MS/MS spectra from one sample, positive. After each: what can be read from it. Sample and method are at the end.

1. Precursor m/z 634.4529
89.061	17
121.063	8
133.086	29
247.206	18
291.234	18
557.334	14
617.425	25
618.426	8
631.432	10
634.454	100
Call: Tentatively Nonoxynol-9, CCCCCCCCCc1ccc(OCCOCCOCCOCCOCCOCCOCCOCCOCCO)cc1 (C33H60O10, [M+NH4]+). Confidence 0.66. tR 381 s.
Annotated peaks: 89.061 = C4H9O2+; 247.206 = C17H27O+; 617.425 = C33H61O10+; 634.454 = C33H64NO10+ (precursor)
Structure candidates for C33H60O10 [M+NH4]+, most likely first: Nonoxynol-9, CCCCCCCCCc1ccc(OCCOCCOCCOCCOCCOCCOCCOCCOCCO)cc1 66%; CCC(C)CC(C)(CC)c1ccc(OCCOCCOCCOCCOCCOCCOCCOCCOCCO)cc1 5%; CCC(C)CCC(CC)c1ccc(OCCOCCOCCOCCOCCOCCOCCOCCOCCO)cc1 5%; CCCCCCC(C)(C)c1ccc(OCCOCCOCCOCCOCCOCCOCCOCCOCCO)cc1 3%; other 21%

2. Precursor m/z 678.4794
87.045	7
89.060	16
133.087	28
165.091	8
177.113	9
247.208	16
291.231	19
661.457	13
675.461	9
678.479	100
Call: Ion C35H68NO11+, likely [M+NH4]+ of C35H64O11; structure open. Confidence 0.74. tR 382 s.
Annotated peaks: 87.045 = C4H7O2+; 89.060 = C4H9O2+; 165.091 = C10H13O2+; 291.231 = C19H31O2+; 678.479 = C35H68NO11+ (precursor)
Structure candidates for C35H64O11 [M+NH4]+, most likely first: CCCCCCCCCc1ccc(OCCOCCOCCOCCOCCOCCOCCOCCOCCOCCO)cc1 27%; CCCCCCC(C)(C)c1ccc(OCCOCCOCCOCCOCCOCCOCCOCCOCCOCCO)cc1 16%; CC(C)CC(C)CC(C)c1ccc(OCCOCCOCCOCCOCCOCCOCCOCCOCCOCCO)cc1 4%; other 53%

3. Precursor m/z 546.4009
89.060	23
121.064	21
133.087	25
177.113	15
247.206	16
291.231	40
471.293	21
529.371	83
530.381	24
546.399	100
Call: Tentatively CCCCCCCCCc1ccc(OCCOCCOCCOCCOCCOCCOCCO)cc1 or a related isomer (C29H52O8, [M+NH4]+). Confidence 0.52. tR 382 s.
Annotated peaks: 121.064 = C8H9O+; 247.206 = C17H27O+; 291.231 = C19H31O2+; 529.371 = C29H53O8+; 546.399 = C29H56NO8+ (precursor)
Structure candidates for C29H52O8 [M+NH4]+, most likely first: CCCCCCC(C)(C)c1ccc(OCCOCCOCCOCCOCCOCCOCCO)cc1 21%; CCCCCCCCCc1ccc(OCCOCCOCCOCCOCCOCCOCCO)cc1 12%; other 67%

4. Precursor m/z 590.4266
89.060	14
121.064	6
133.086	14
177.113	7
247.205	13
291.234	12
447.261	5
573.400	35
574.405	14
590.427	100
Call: Tentatively CCCCCCCCCc1ccc(OCCOCCOCCOCCOCCOCCOCCOCCO)cc1 or a related isomer (C31H56O9, [M+NH4]+). Confidence 0.51. tR 382 s.
Annotated peaks: 121.064 = C8H9O+; 247.205 = C17H27O+; 573.400 = C31H57O9+; 590.427 = C31H60NO9+ (precursor)
Structure candidates for C31H56O9 [M+NH4]+, most likely first: CCCCCCC(C)(C)c1ccc(OCCOCCOCCOCCOCCOCCOCCOCCO)cc1 19%; CCCCCCCCCc1ccc(OCCOCCOCCOCCOCCOCCOCCOCCO)cc1 18%; other 63%

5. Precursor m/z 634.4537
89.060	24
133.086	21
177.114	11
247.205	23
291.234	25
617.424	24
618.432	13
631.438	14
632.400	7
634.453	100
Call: The ion is C33H64NO10+. Confidence 0.92. tR 383 s.
Annotated peaks: 89.060 = C4H9O2+; 247.205 = C17H27O+; 617.424 = C33H61O10+

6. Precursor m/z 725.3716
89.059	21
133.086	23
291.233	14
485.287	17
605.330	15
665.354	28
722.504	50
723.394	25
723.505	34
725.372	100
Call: Best ion formula, uncertain: C35H58NaO14+. A better scan would help confirm this. Confidence 0.75. tR 383 s.
Annotated peaks: 89.059 = C4H9O2+; 291.233 = C19H31O2+; 485.287 = C27H42NaO6+; 665.354 = C35H53O12+; 725.372 = C35H58NaO14+ (precursor)

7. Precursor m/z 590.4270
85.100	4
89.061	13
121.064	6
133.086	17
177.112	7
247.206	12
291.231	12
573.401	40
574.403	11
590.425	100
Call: Tentatively CCCCCCCCCc1ccc(OCCOCCOCCOCCOCCOCCOCCOCCO)cc1 or a related isomer (C31H56O9, [M+NH4]+). Confidence 0.51. tR 383 s.
Annotated peaks: 85.100 = C6H13+; 121.064 = C8H9O+; 247.206 = C17H27O+; 291.231 = C19H31O2+; 573.401 = C31H57O9+; 590.425 = C31H60NO9+ (precursor)
Structure candidates for C31H56O9 [M+NH4]+, most likely first: CCCCCCC(C)(C)c1ccc(OCCOCCOCCOCCOCCOCCOCCOCCO)cc1 19%; CCCCCCCCCc1ccc(OCCOCCOCCOCCOCCOCCOCCOCCO)cc1 18%; other 63%

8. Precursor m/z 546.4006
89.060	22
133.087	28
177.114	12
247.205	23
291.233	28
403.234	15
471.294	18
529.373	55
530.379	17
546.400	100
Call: Best ion formula, uncertain: C29H56NO8+. Confidence 0.89. tR 383 s.
Annotated peaks: 247.205 = C17H27O+; 291.233 = C19H31O2+; 403.234 = C20H35O8+; 529.373 = C29H53O8+; 546.400 = C29H56NO8+ (precursor)

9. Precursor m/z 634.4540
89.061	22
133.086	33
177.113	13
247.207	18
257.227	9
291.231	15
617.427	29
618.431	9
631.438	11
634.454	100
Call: Tentatively Nonoxynol-9, CCCCCCCCCc1ccc(OCCOCCOCCOCCOCCOCCOCCOCCOCCO)cc1 (C33H60O10, [M+NH4]+). Confidence 0.67. tR 384 s.
Annotated peaks: 247.207 = C17H27O+; 257.227 = C19H29+; 291.231 = C19H31O2+; 617.427 = C33H61O10+
Structure candidates for C33H60O10 [M+NH4]+, most likely first: Nonoxynol-9, CCCCCCCCCc1ccc(OCCOCCOCCOCCOCCOCCOCCOCCOCCO)cc1 67%; CCC(C)CC(C)(CC)c1ccc(OCCOCCOCCOCCOCCOCCOCCOCCOCCO)cc1 5%; CCC(C)CCC(CC)c1ccc(OCCOCCOCCOCCOCCOCCOCCOCCOCCO)cc1 5%; CCCCCCC(C)(C)c1ccc(OCCOCCOCCOCCOCCOCCOCCOCCOCCO)cc1 3%; other 20%

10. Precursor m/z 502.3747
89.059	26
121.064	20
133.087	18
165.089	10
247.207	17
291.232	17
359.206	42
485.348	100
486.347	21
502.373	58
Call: Ion C27H52NO7+, likely [M+NH4]+ of C27H48O7; structure open. Confidence 0.83. tR 384 s.
Annotated peaks: 121.064 = C8H9O+; 359.206 = C18H31O7+; 485.348 = C27H49O7+; 502.373 = C27H52NO7+ (precursor)
Structure candidates for C27H48O7 [M+NH4]+, most likely first: CCCCCCC(C)(C)c1ccc(OCCOCCOCCOCCOCCOCCO)cc1 50%; other 50%

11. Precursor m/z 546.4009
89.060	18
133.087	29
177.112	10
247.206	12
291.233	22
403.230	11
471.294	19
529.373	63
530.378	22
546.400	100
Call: Tentatively CCCCCCCCCc1ccc(OCCOCCOCCOCCOCCOCCOCCO)cc1 or a related isomer (C29H52O8, [M+NH4]+). Confidence 0.52. tR 384 s.
Annotated peaks: 247.206 = C17H27O+; 291.233 = C19H31O2+; 403.230 = C20H35O8+; 529.373 = C29H53O8+; 546.400 = C29H56NO8+ (precursor)
Structure candidates for C29H52O8 [M+NH4]+, most likely first: CCCCCCC(C)(C)c1ccc(OCCOCCOCCOCCOCCOCCOCCO)cc1 21%; CCCCCCCCCc1ccc(OCCOCCOCCOCCOCCOCCOCCO)cc1 12%; other 67%

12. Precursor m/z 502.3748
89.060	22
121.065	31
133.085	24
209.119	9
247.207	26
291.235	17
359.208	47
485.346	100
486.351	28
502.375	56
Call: Best ion formula, uncertain: C27H52NO7+. A better scan would help confirm this. Confidence 0.90. tR 384 s.
Annotated peaks: 121.065 = C8H9O+; 485.346 = C27H49O7+; 502.375 = C27H52NO7+ (precursor)
Structure candidates for C27H48O7 [M+NH4]+, most likely first: CCCCCCCCCc1ccc(OCCOCCOCCOCCOCCOCCO)cc1 31%; CCCCCCCCCc1ccccc1OCCOCCOCCOCCOCCOCCO 24%; other 45%

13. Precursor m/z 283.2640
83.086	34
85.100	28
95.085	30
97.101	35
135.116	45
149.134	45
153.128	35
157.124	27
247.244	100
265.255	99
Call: The ion is C18H35O2+. A better scan would help confirm this. tR 386 s.

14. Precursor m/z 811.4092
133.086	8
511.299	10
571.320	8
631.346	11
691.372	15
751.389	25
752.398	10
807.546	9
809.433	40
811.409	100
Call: Best ion formula, uncertain: C41H63O16+. A better scan would help confirm this. tR 387 s.

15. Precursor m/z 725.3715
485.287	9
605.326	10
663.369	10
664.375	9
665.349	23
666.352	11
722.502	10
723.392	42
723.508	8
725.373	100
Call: Best ion formula, uncertain: C35H58NaO14+. tR 387 s.

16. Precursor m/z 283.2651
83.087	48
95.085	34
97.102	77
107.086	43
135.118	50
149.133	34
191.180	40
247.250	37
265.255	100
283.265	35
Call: The ion is C18H35O2+. A better scan would help confirm this. tR 388 s.

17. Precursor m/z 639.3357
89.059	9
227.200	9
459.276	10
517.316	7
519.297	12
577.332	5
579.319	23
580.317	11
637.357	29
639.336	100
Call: Best ion formula, uncertain: C31H52NaO12+. A better scan would help confirm this. Confidence 0.78. tR 388 s.
Annotated peaks: 89.059 = C4H9O2+; 227.200 = C14H27O2+; 517.316 = C30H45O7+; 519.297 = C29H43O8+; 577.332 = C30H50NaO9+; 579.319 = C31H47O10+; 639.336 = C31H52NaO12+ (precursor)

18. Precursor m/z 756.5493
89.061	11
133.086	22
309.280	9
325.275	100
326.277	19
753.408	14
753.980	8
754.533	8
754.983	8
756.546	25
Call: Best ion formula, uncertain: C38H78NO13+. A better scan would help confirm this. Confidence 0.71. tR 388 s.
Annotated peaks: 325.275 = C20H37O3+; 756.546 = C38H78NO13+ (precursor)
Structure candidates for C38H74O13 [M+NH4]+, most likely first: CCCCCCC(O)CC=CCCCCCCCC(=O)OCCOCCOCCOCCOCCOCCOCCOCCOCCOCCO (in silico) 11%; other 89%

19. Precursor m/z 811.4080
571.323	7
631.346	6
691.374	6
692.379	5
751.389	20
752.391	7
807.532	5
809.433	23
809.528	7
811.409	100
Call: Best ion formula, uncertain: C41H63O16+. A better scan would help confirm this. tR 388 s.

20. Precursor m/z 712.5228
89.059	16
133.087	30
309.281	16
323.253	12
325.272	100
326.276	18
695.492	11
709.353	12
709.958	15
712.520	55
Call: Best ion formula, uncertain: C36H74NO12+. A better scan would help confirm this. Confidence 0.70. tR 389 s.
Annotated peaks: 89.059 = C4H9O2+; 325.272 = C20H37O3+; 695.492 = C36H71O12+; 712.520 = C36H74NO12+ (precursor)
Structure candidates for C36H70O12 [M+NH4]+, most likely first: CCCCCCC(O)CC=CCCCCCCCC(=O)OCCOCCOCCOCCOCCOCCOCCOCCOCCO (in silico) 10%; other 90%

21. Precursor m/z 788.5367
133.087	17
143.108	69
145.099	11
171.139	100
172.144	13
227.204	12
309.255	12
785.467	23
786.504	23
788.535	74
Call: Best ion formula, uncertain: C38H78NO15+. A better scan would help confirm this. tR 389 s.

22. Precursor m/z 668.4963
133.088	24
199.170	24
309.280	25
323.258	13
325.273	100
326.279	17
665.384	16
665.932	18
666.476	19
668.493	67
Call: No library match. No formula scored well. tR 389 s.

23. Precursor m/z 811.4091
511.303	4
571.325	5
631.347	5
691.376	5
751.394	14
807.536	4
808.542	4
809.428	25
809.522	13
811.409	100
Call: Best ion formula, uncertain: C41H63O16+. A better scan would help confirm this. tR 389 s.

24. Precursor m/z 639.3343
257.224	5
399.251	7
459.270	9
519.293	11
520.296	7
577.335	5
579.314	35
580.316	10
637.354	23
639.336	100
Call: Best ion formula, uncertain: C31H52NaO12+. A better scan would help confirm this. Confidence 0.82. tR 389 s.
Annotated peaks: 399.251 = C23H36NaO4+; 459.270 = C25H40NaO6+; 577.335 = C30H50NaO9+; 579.314 = C29H48NaO10+; 639.336 = C31H52NaO12+ (precursor)

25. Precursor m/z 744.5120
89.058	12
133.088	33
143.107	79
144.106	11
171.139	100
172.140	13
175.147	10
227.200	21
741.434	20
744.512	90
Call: Best ion formula, uncertain: C36H74NO14+. Confidence 0.58. tR 390 s.
Annotated peaks: 143.107 = C8H15O2+; 171.139 = C10H19O2+; 175.147 = C13H19+; 227.200 = C14H27O2+; 744.512 = C36H74NO14+ (precursor)

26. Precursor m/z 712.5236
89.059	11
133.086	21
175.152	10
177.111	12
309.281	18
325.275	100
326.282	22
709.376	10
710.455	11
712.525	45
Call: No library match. No formula scored well. Fragments with one fitting formula: 89.059 C4H9O2+. tR 390 s.

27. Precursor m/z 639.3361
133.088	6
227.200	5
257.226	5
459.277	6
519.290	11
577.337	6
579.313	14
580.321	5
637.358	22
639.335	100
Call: Best ion formula, uncertain: C31H52NaO12+. A better scan would help confirm this. Confidence 0.78. tR 390 s.
Annotated peaks: 227.200 = C14H27O2+; 257.226 = C19H29+; 459.277 = C20H43O11+; 519.290 = C27H44NaO8+; 577.337 = C30H50NaO9+; 579.313 = C29H48NaO10+; 639.335 = C31H52NaO12+ (precursor)

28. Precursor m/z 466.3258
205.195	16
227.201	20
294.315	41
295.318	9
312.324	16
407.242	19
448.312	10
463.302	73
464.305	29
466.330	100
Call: Best ion formula, uncertain: C23H49NO6P+. A better scan would help confirm this. tR 390 s.

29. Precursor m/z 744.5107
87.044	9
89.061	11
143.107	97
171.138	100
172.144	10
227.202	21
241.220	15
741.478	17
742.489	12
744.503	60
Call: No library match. No formula scored well. Fragments with one fitting formula: 171.138 C10H19O2+, 143.107 C8H15O2+, 89.061 C4H9O2+, 87.044 C4H7O2+. tR 390 s.

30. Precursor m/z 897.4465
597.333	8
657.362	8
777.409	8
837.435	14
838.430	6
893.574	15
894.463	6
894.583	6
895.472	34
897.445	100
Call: Best ion formula, uncertain: C43H70NaO18+. A better scan would help confirm this. tR 391 s.

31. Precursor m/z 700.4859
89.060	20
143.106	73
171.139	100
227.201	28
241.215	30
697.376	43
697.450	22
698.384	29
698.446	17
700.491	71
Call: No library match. No formula scored well. Fragments with one fitting formula: 89.060 C4H9O2+. Possible markers: 89.060 (polyethylene glycol unit). tR 391 s.

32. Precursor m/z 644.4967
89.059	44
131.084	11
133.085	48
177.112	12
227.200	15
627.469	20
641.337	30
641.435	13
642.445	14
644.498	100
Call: Ion C32H70NO11+, likely [M+NH4]+ of C32H66O11; structure open. tR 391 s.

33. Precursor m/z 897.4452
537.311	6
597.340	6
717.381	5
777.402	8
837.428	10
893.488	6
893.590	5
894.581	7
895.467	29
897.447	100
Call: Best ion formula, uncertain: C43H70NaO18+. A better scan would help confirm this. tR 392 s.

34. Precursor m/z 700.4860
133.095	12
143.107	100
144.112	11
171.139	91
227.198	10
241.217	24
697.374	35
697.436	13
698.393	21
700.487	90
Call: Best ion formula, uncertain: C34H70NO13+. tR 392 s.

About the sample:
Sample origin: Homo sapiens
MS platform: maXis impact HD
Material: stool (fecal swab)
Method: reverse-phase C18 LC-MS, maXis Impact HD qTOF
Extract: 90% ethanol-water
Dataset: American Gut Phase 1 - Metabolomics
Accession: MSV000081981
